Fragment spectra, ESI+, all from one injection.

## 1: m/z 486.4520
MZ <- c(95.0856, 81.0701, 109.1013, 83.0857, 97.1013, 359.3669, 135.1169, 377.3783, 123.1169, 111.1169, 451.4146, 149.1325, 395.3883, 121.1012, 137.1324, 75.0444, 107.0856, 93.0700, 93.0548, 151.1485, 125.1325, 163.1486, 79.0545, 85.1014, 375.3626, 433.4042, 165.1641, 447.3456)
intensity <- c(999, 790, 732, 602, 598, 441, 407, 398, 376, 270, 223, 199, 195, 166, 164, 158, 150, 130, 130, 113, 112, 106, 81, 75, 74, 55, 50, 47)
label <- c("C7H11+", "C6H9+", "C8H13+", "C6H11+", "C7H13+", "C26H47+", "C10H15+", "C26H49O+", "C9H15+", "C8H15+", "C29H55O3+ loss of H2O + NH3", "C11H17+", "C26H51O2+ loss of C3H9NO2", "C9H13+", "C10H17+", "C3H7O2+", "C8H11+", "C7H9+", "C3H9O3+", "C11H19+", "C9H17+", "C12H19+", "C6H7+", "C6H13+", "C26H47O+", "C29H53O2+ loss of 2 H2O + NH3", "C12H21+", NA)
Interpretation: Ion C29H60NO4+, likely [M+NH4]+ of C29H56O4; structure open. Class: Glycerolipids. RT = 10.9 min

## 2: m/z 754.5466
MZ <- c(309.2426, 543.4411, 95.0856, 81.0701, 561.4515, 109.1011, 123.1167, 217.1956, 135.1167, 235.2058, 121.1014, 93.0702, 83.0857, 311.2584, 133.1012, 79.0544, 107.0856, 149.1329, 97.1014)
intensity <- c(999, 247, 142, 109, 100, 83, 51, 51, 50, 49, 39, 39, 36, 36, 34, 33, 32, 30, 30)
label <- c("C19H33O3+", "C35H59O4+", "C7H11+", "C6H9+", "C35H61O5+", "C8H13+", "C9H15+", "C16H25+", "C10H15+", "C16H27O+", NA, NA, NA, NA, NA, NA, NA, NA, NA)
Interpretation: Ion formula probably C42H76NO10+. The call may need more than this one scan. RT = 10.9 min

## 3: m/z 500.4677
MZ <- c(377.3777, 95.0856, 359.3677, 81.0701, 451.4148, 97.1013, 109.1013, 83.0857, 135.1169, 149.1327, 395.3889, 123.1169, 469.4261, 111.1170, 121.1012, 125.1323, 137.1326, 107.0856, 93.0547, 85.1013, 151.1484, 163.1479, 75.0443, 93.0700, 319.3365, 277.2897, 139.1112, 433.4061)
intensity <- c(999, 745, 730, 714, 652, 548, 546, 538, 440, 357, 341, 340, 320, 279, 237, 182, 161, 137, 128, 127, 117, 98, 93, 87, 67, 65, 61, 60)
label <- c(NA, "C7H11+", NA, "C6H9+", "C29H55O3+ loss of CH7NO", "C7H13+", "C8H13+", "C6H11+", "C10H15+", "C11H17+", "C26H51O2+", "C9H15+", "C29H57O4+ loss of CH5N", "C8H15+", "C9H13+", "C9H17+", "C10H17+", "C8H11+", "C3H9O3+", "C6H13+", "C11H19+", "C12H19+", "C3H7O2+", "C7H9+", NA, NA, "C9H15O+", NA)
Interpretation: Ion C30H62NO4+, likely [M+NH4]+ of C30H58O4; structure open. Class: Glycerolipids. RT = 11.0 min

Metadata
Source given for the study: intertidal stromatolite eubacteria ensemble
Mass spectrometer: Q Exactive
Preparation in this study: Stromatolite extracts and Combiflash C18 fractions analysed by LC-MS/MS on a Q Exactive.
Setting: intertidal pool
Flag: 1
Material: stromatolite
Study: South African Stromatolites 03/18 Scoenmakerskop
